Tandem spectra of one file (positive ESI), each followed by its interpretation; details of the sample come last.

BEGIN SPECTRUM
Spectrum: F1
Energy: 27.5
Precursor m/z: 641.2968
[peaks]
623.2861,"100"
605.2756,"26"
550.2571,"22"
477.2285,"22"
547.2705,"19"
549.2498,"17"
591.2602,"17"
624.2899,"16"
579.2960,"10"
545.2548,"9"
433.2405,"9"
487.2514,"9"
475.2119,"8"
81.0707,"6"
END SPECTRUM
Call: Neutral losses: H2O to 623.2861, 2 H2O to 605.2756. C36H41N4O7+; most likely C36H40N4O7 as [M+H]+. No structure assigned. Likely class: Tetrapyrroles and derivatives. Estimated probability 0.86.

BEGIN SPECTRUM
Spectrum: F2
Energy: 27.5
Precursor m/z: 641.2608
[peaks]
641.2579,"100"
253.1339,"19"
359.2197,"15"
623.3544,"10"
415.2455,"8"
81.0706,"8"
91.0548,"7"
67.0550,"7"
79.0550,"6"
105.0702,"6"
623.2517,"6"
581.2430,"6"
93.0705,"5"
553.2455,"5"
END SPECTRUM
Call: Neutral losses: H2O to 623.2517. Low-mass fragments fit 105.0702 C8H9+, 93.0705 C7H9+, 91.0548 C7H7+, 81.0706 C6H9+, 79.0550 C6H7+. Often a marker: 91.0548 (benzyl or tropylium); isomers are possible.

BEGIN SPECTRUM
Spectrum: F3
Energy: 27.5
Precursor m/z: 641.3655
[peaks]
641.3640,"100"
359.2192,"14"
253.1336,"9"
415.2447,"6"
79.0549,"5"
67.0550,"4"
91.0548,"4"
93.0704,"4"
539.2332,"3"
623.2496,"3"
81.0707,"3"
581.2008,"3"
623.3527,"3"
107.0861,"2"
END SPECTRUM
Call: Ion formula probably C35H54NaO9+. Estimated probability 0.69.

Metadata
Source given for the study: Lygodium japonicum
Instrument: Q Exactive
Dataset: Reference metabolome of Lygodium japonicum, several tissues, redundant spectra removed
